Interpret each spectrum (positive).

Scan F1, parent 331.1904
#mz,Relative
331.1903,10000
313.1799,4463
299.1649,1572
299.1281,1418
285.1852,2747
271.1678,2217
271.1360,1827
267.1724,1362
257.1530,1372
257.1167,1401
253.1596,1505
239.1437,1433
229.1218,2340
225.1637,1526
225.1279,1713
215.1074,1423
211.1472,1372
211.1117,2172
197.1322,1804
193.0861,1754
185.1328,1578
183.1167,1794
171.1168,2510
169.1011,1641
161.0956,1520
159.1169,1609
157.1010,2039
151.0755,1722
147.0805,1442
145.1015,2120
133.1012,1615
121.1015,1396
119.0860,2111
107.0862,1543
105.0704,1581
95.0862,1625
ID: Composition C20H27O4+; not identified further. (p = 0.98). Elutes at 9.5 min.
Assigned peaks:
  95.0862 C7H11+
  105.0704 C8H9+
  107.0862 C8H11+
  119.0860 C9H11+
  121.1015 C9H13+
  133.1012 C10H13+
  147.0805 C10H11O+
  151.0755 C9H11O2+
  157.1010 C12H13+
  159.1169 C12H15+
  169.1011 C13H13+
  171.1168 C13H15+
  183.1167 C14H15+
  185.1328 C14H17+
  193.0861 C11H13O3+
  211.1117 C15H15O+
  215.1074 C14H15O2+
  225.1279 C16H17O+
  225.1637 C17H21+
  239.1437 C17H19O+
  253.1596 C18H21O+
  285.1852 C19H25O2+
  299.1649 C19H23O3+
  331.1903 C20H27O4+ (precursor)

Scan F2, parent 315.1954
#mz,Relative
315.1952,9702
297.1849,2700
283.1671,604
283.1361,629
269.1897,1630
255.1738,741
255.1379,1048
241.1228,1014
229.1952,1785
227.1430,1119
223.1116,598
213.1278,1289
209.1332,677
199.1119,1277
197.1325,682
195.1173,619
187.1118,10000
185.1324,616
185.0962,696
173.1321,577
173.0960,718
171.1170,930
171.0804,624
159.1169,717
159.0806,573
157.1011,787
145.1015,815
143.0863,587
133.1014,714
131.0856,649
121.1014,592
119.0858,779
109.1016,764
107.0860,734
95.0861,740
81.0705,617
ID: [M+H]+ of C20H26O3; a weak lead is CC(C)c1ccc2c(c1)C(=O)CC1C(C)(C(=O)O)CCCC21C or something close to it. Likely class: Prenol lipids. (p = 0.56). Elutes at 10.1 min.
Chance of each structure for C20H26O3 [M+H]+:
  CC(C)c1ccc2c(c1)C(=O)CC1C(C)(C(=O)O)CCCC21C (15%)
  something else (85%)
Assigned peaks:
  81.0705 C6H9+
  95.0861 C7H11+
  107.0860 C8H11+
  109.1016 C8H13+
  119.0858 C9H11+
  121.1014 C9H13+
  131.0856 C10H11+
  133.1014 C10H13+
  143.0863 C11H11+
  157.1011 C12H13+
  159.0806 C11H11O+
  159.1169 C12H15+
  171.0804 C12H11O+
  171.1170 C13H15+
  185.0962 C13H13O+
  185.1324 C14H17+
  187.1118 C13H15O+
  195.1173 C15H15+
  197.1325 C15H17+
  199.1119 C14H15O+
  209.1332 C16H17+
  213.1278 C15H17O+
  227.1430 C16H19O+
  229.1952 C17H25+
  241.1228 C16H17O2+
  255.1379 C17H19O2+
  315.1952 C20H27O3+ (precursor)

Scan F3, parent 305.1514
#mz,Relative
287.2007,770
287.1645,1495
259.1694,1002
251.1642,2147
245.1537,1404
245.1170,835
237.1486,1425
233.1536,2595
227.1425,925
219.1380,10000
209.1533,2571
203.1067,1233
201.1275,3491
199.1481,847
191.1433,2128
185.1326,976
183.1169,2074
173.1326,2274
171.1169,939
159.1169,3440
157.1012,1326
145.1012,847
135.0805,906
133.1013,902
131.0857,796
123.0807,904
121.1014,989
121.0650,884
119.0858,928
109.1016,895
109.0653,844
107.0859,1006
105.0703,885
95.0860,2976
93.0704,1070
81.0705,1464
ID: Ion formula probably C16H26KO3+. Another ion of the same compound would help confirm this. (p = 0.60). Elutes at 9.6 min.
Assigned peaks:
  81.0705 C6H9+
  93.0704 C7H9+
  95.0860 C7H11+
  105.0703 C8H9+
  107.0859 C8H11+
  109.0653 C7H9O+
  109.1016 C8H13+
  119.0858 C9H11+
  121.0650 C8H9O+
  121.1014 C9H13+
  123.0807 C8H11O+
  131.0857 C10H11+
  133.1013 C10H13+
  135.0805 C9H11O+
  157.1012 C12H13+
  159.1169 C12H15+
  171.1169 C13H15+
  173.1326 C13H17+
  183.1169 C14H15+
  185.1326 C14H17+
  191.1433 C13H19O+
  199.1481 C15H19+
  201.1275 C14H17O+
  219.1380 C14H19O2+
  233.1536 C15H21O2+
  237.1486 C14H21O3+
  251.1642 C15H23O3+

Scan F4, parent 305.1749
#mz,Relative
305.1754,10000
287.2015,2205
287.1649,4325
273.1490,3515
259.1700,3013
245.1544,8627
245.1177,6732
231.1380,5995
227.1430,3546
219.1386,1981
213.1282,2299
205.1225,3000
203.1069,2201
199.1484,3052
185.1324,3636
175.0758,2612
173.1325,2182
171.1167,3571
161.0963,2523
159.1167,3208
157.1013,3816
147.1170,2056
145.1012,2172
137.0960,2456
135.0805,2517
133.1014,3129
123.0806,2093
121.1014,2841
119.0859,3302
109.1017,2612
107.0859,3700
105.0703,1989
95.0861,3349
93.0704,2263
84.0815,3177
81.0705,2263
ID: Precursor loses H2O to 287.1649, CH4O to 273.1490, C2H4O2 to 245.1544, C6H10O4 to 159.1167. Fragments with one fitting formula: 161.0963 C11H13O+, 157.1013 C12H13+, 147.1170 C11H15+, 135.0805 C9H11O+, 133.1014 C10H13+, 123.0806 C8H11O+, 121.1014 C9H13+, 119.0859 C9H11+, 109.1017 C8H13+, 107.0859 C8H11+, 105.0703 C8H9+, 95.0861 C7H11+, 93.0704 C7H9+, 84.0815 C5H10N+, 81.0705 C6H9+. No formula scored well. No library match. Elutes at 9.8 min.

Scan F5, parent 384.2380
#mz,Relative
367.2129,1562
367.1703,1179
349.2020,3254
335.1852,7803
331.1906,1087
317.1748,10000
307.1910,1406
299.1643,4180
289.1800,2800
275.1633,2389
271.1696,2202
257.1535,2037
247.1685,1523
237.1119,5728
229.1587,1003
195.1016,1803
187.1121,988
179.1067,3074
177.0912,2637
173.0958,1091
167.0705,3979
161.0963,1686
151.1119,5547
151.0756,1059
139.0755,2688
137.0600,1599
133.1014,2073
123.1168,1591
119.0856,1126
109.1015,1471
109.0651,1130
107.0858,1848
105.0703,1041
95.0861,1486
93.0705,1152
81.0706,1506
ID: Likely formula C20H30O6 ([M+NH4]+, ion C20H34NO6+). (p = 0.99). Elutes at 9.7 min.
Assigned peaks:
  81.0706 C6H9+
  93.0705 C7H9+
  95.0861 C7H11+
  105.0703 C8H9+
  107.0858 C8H11+
  109.0651 C7H9O+
  109.1015 C8H13+
  119.0856 C9H11+
  123.1168 C9H15+
  133.1014 C10H13+
  137.0600 C8H9O2+
  139.0755 C8H11O2+
  151.0756 C9H11O2+
  151.1119 C10H15O+
  161.0963 C11H13O+
  167.0705 C9H11O3+
  177.0912 C11H13O2+
  179.1067 C11H15O2+
  187.1121 C13H15O+
  195.1016 C11H15O3+
  271.1696 C18H23O2+
  289.1800 C18H25O3+
  307.1910 C18H27O4+
  331.1906 C20H27O4+
  349.2020 C20H29O5+
  367.2129 C20H31O6+

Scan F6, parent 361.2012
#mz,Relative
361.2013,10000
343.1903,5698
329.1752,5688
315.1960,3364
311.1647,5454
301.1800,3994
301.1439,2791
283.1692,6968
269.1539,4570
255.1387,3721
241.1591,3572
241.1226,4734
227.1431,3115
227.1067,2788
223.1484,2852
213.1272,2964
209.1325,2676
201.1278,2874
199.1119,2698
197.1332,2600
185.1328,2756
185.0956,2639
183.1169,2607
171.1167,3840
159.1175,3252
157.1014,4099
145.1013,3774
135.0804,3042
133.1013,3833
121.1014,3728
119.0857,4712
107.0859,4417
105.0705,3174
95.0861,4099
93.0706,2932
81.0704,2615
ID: Composition C21H29O5+; not identified further. (p = 1.00). Elutes at 9.5 min.
Assigned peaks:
  81.0704 C6H9+
  93.0706 C7H9+
  95.0861 C7H11+
  105.0705 C8H9+
  107.0859 C8H11+
  119.0857 C9H11+
  121.1014 C9H13+
  133.1013 C10H13+
  135.0804 C9H11O+
  157.1014 C12H13+
  159.1175 C12H15+
  171.1167 C13H15+
  183.1169 C14H15+
  185.1328 C14H17+
  197.1332 C15H17+
  199.1119 C14H15O+
  201.1278 C14H17O+
  209.1325 C16H17+
  213.1272 C15H17O+
  223.1484 C17H19+
  227.1067 C15H15O2+
  227.1431 C16H19O+
  241.1226 C16H17O2+
  241.1591 C17H21O+
  255.1387 C17H19O2+
  269.1539 C18H21O2+
  301.1439 C18H21O4+
  301.1800 C19H25O3+
  311.1647 C20H23O3+
  315.1960 C20H27O3+
  329.1752 C20H25O4+
  361.2013 C21H29O5+ (precursor)

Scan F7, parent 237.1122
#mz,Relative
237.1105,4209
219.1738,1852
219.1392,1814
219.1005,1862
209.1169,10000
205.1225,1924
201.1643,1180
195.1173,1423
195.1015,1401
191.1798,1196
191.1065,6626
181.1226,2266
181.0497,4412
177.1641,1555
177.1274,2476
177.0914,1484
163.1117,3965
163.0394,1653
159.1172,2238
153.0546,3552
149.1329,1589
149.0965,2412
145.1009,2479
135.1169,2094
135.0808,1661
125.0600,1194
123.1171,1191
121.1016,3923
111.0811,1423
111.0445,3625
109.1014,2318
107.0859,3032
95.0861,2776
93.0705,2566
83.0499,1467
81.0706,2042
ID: Composition C13H17O4+; not identified further. (p = 0.99). Elutes at 10.2 min.
Chance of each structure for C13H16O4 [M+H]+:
  CC1(C)CC(=O)C2=C(C1)OC1OC(=O)CC21C (7%)
  CC1(C)CC(=O)C2=C(C1)OC1(CCC(=O)O1)C2 (6%)
  something else (87%)
Assigned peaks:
  81.0706 C6H9+
  83.0499 C5H7O+
  93.0705 C7H9+
  95.0861 C7H11+
  107.0859 C8H11+
  109.1014 C8H13+
  111.0445 C6H7O2+
  111.0811 C7H11O+
  121.1016 C9H13+
  123.1171 C9H15+
  125.0600 C7H9O2+
  135.0808 C9H11O+
  135.1169 C10H15+
  149.0965 C10H13O+
  149.1329 C11H17+
  153.0546 C8H9O3+
  159.1172 C12H15+
  163.0394 C9H7O3+
  163.1117 C11H15O+
  177.0914 C11H13O2+
  181.0497 C9H9O4+
  181.1226 C11H17O2+
  191.1065 C12H15O2+
  195.1015 C11H15O3+
  237.1105 C13H17O4+ (precursor)

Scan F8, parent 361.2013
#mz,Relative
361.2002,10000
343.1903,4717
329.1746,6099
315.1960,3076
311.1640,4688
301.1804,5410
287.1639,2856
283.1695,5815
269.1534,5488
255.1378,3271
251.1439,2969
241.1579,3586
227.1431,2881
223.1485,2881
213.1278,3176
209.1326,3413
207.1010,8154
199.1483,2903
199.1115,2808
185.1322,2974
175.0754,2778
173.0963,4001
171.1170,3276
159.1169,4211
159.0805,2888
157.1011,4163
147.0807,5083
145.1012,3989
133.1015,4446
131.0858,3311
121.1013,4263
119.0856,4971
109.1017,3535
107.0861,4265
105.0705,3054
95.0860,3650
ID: Composition C21H29O5+; not identified further. (p = 1.00). Elutes at 10.0 min.
Assigned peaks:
  95.0860 C7H11+
  105.0705 C8H9+
  107.0861 C8H11+
  109.1017 C8H13+
  119.0856 C9H11+
  121.1013 C9H13+
  131.0858 C10H11+
  133.1015 C10H13+
  147.0807 C10H11O+
  157.1011 C12H13+
  159.0805 C11H11O+
  159.1169 C12H15+
  171.1170 C13H15+
  175.0754 C11H11O2+
  185.1322 C14H17+
  199.1483 C15H19+
  209.1326 C16H17+
  213.1278 C15H17O+
  223.1485 C17H19+
  227.1431 C16H19O+
  251.1439 C18H19O+
  283.1695 C19H23O2+
  301.1804 C19H25O3+
  315.1960 C20H27O3+
  361.2002 C21H29O5+ (precursor)

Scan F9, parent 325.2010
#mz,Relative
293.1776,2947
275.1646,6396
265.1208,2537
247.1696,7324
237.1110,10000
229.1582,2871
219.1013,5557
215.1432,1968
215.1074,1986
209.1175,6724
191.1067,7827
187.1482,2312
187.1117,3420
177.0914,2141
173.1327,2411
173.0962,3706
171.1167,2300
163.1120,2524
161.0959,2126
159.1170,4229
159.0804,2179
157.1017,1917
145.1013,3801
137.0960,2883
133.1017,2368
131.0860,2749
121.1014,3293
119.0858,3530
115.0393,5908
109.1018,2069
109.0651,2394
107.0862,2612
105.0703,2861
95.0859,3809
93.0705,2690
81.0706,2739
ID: Ion formula probably C18H29O5+. (p = 0.59). Elutes at 9.9 min.
Assigned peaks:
  81.0706 C6H9+
  93.0705 C7H9+
  95.0859 C7H11+
  105.0703 C8H9+
  107.0862 C8H11+
  109.0651 C7H9O+
  109.1018 C8H13+
  115.0393 C5H7O3+
  119.0858 C9H11+
  121.1014 C9H13+
  131.0860 C10H11+
  133.1017 C10H13+
  137.0960 C9H13O+
  157.1017 C12H13+
  159.0804 C11H11O+
  159.1170 C12H15+
  161.0959 C11H13O+
  163.1120 C11H15O+
  171.1167 C13H15+
  173.1327 C13H17+
  177.0914 C11H13O2+
  187.1482 C14H19+
  191.1067 C12H15O2+
  209.1175 C12H17O3+
  215.1432 C15H19O+
  247.1696 C16H23O2+
  275.1646 C17H23O3+

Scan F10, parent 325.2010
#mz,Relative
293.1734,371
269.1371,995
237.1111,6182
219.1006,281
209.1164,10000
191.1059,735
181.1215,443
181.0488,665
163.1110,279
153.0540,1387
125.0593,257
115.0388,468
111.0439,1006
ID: Composition C18H29O5+; not identified further. A better scan would help confirm this. Elutes at 10.1 min.

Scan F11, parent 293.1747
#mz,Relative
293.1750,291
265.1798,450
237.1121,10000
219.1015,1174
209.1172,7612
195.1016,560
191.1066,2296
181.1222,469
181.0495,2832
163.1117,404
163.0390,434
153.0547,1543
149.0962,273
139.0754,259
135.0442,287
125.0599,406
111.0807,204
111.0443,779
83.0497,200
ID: Likely formula C17H24O4 ([M+H]+, ion C17H25O4+). (p = 0.84). Elutes at 10.2 min.
Assigned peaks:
  111.0443 C6H7O2+
  125.0599 C7H9O2+
  153.0547 C8H9O3+
  163.0390 C9H7O3+
  163.1117 C11H15O+
  181.0495 C9H9O4+
  181.1222 C11H17O2+
  191.1066 C12H15O2+
  195.1016 C11H15O3+
  209.1172 C12H17O3+
  219.1015 C13H15O3+
  237.1121 C13H17O4+
  265.1798 C16H25O3+
  293.1750 C17H25O4+ (precursor)

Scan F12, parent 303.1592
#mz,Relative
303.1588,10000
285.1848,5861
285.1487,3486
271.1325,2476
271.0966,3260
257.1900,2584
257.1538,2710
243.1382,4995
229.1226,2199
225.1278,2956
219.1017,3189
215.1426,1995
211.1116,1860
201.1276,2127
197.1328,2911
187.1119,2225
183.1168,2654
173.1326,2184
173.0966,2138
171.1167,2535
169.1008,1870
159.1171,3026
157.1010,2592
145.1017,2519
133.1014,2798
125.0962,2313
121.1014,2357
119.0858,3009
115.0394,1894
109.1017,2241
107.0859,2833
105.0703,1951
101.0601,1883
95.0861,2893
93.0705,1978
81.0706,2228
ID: Composition C18H23O4+; not identified further. (p = 0.98). Elutes at 9.7 min.
Assigned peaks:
  81.0706 C6H9+
  93.0705 C7H9+
  95.0861 C7H11+
  101.0601 C5H9O2+
  105.0703 C8H9+
  107.0859 C8H11+
  109.1017 C8H13+
  115.0394 C5H7O3+
  119.0858 C9H11+
  121.1014 C9H13+
  125.0962 C8H13O+
  133.1014 C10H13+
  157.1010 C12H13+
  159.1171 C12H15+
  169.1008 C13H13+
  171.1167 C13H15+
  173.1326 C13H17+
  183.1168 C14H15+
  187.1119 C13H15O+
  197.1328 C15H17+
  201.1276 C14H17O+
  211.1116 C15H15O+
  219.1017 C13H15O3+
  225.1278 C16H17O+
  229.1226 C15H17O2+
  243.1382 C16H19O2+
  257.1538 C17H21O2+
  285.1487 C18H21O3+
  303.1588 C18H23O4+ (precursor)

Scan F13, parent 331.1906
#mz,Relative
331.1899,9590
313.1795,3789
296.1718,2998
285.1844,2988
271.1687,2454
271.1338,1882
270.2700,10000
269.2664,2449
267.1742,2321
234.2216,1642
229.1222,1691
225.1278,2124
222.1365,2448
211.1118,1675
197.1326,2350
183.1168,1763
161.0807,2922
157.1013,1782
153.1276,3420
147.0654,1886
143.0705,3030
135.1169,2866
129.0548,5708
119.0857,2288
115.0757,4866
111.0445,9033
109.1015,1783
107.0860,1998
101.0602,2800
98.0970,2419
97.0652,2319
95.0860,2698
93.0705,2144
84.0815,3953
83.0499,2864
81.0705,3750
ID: Fragments with one fitting formula: 157.1013 C12H13+, 153.1276 C10H17O+, 143.0705 C7H11O3+, 135.1169 C10H15+, 129.0548 C6H9O3+, 119.0857 C9H11+, 115.0757 C6H11O2+, 111.0445 C6H7O2+, 109.1015 C8H13+, 107.0860 C8H11+, 101.0602 C5H9O2+, 98.0970 C6H12N+, 97.0652 C6H9O+, 95.0860 C7H11+, 93.0705 C7H9+, 84.0815 C5H10N+, 83.0499 C5H7O+, 81.0705 C6H9+. No formula scored well. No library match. Elutes at 9.7 min.

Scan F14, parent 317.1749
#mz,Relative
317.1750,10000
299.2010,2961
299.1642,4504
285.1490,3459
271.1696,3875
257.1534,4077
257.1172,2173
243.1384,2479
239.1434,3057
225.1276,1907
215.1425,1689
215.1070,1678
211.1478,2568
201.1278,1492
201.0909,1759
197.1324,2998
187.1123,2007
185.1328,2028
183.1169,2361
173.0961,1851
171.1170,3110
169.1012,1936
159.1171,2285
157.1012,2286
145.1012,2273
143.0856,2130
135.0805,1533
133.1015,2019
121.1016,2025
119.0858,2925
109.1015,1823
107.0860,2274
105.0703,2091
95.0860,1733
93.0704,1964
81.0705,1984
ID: Composition C19H25O4+; not identified further. (p = 0.99). Elutes at 9.7 min.
Assigned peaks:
  81.0705 C6H9+
  93.0704 C7H9+
  95.0860 C7H11+
  105.0703 C8H9+
  107.0860 C8H11+
  109.1015 C8H13+
  119.0858 C9H11+
  121.1016 C9H13+
  133.1015 C10H13+
  135.0805 C9H11O+
  143.0856 C11H11+
  157.1012 C12H13+
  159.1171 C12H15+
  169.1012 C13H13+
  171.1170 C13H15+
  183.1169 C14H15+
  185.1328 C14H17+
  187.1123 C13H15O+
  197.1324 C15H17+
  201.0909 C13H13O2+
  201.1278 C14H17O+
  215.1070 C14H15O2+
  225.1276 C16H17O+
  239.1434 C17H19O+
  243.1384 C16H19O2+
  257.1172 C16H17O3+
  271.1696 C18H23O2+
  285.1490 C18H21O3+
  317.1750 C19H25O4+ (precursor)

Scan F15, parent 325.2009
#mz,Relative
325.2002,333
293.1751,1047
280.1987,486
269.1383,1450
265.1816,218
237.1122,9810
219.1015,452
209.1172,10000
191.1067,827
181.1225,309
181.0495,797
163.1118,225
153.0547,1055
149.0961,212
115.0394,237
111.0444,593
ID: Likely formula C18H28O5 ([M+H]+, ion C18H29O5+). (p = 0.84). Elutes at 10.1 min.
Assigned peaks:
  111.0444 C6H7O2+
  153.0547 C8H9O3+
  181.0495 C9H9O4+
  191.1067 C12H15O2+
  209.1172 C12H17O3+
  237.1122 C13H17O4+
  293.1751 C17H25O4+
  325.2002 C18H29O5+ (precursor)

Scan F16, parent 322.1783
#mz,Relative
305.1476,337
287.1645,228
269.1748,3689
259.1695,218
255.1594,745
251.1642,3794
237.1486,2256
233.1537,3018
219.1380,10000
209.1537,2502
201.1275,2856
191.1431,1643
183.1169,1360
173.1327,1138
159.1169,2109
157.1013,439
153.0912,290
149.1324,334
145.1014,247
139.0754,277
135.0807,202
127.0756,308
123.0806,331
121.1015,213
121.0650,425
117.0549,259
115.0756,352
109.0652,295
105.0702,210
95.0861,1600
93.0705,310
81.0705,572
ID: Fragments with one fitting formula: 173.1327 C13H17+, 159.1169 C12H15+, 95.0861 C7H11+, 81.0705 C6H9+. No formula scored well. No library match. Elutes at 9.6 min.

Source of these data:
Source given for the study: environmental samples
Mass spectrometer: Q Exactive
Preparation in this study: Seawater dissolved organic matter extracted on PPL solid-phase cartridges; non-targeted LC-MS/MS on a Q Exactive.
Extract: PPL solid-phase extraction
Material: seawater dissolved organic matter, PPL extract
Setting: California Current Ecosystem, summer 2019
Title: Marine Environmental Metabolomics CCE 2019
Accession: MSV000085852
